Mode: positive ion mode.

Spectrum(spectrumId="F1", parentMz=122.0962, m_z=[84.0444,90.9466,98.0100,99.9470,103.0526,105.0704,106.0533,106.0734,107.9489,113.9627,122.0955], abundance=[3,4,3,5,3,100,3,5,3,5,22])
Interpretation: Neutral losses: NH3 to 105.0704. The ion is C8H12N+. Class: Benzene and substituted derivatives. A better scan would help confirm this. It comes off at 11.4 min.

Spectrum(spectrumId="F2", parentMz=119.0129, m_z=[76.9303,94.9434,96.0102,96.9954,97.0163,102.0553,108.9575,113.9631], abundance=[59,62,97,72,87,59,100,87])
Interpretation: Likely inorganic or metal-containing ion. A better scan would help confirm this. It comes off at 11.6 min.

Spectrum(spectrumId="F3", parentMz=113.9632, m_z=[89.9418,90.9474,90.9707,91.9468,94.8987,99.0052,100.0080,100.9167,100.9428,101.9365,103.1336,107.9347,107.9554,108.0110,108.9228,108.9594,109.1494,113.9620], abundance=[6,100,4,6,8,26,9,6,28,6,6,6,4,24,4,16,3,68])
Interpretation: Likely inorganic or metal-containing ion. It comes off at 11.6 min.

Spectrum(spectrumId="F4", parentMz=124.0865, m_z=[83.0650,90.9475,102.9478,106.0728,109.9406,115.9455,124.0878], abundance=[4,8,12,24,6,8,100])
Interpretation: Likely formula C6H9N3 ([M+H]+, ion C6H10N3+). It comes off at 11.7 min.

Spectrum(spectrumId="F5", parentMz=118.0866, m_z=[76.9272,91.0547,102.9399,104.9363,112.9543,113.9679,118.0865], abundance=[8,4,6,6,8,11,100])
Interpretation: Tentative composition C5H12NO2+. It comes off at 11.7 min.

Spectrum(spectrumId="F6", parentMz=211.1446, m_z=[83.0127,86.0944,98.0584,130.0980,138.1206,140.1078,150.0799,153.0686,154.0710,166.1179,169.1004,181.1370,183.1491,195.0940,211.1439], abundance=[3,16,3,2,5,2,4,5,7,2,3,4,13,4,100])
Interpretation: Neutral losses: CO to 183.1491. Peaks explained: 183.1491 C10H19N2O+, 98.0584 C5H8NO+, 83.0127 C4H3O2+. Tentative composition C11H19N2O2+. It comes off at 11.9 min.

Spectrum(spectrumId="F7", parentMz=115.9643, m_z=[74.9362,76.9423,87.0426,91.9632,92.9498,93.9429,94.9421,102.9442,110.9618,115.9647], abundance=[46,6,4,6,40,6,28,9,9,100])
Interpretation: Likely inorganic or metal-containing ion. It comes off at 12.0 min.

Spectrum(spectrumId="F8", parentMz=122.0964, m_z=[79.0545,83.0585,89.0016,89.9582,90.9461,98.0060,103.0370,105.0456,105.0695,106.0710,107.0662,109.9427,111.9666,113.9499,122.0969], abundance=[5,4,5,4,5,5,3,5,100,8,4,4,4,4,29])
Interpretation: Neutral losses: NH3 to 105.0695. The ion is C8H12N+. A better scan would help confirm this. It comes off at 12.2 min.

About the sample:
Species named by the depositors: Escherichia coli
Acquired on: maXis 4G
Study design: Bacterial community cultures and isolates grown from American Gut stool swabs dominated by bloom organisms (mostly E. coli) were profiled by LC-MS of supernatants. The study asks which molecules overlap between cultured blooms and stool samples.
Extract: solid-phase extraction, methanol eluate
Material: culture supernatant
Medium: tryptic soy broth
Dataset: AMG Bloom Attack
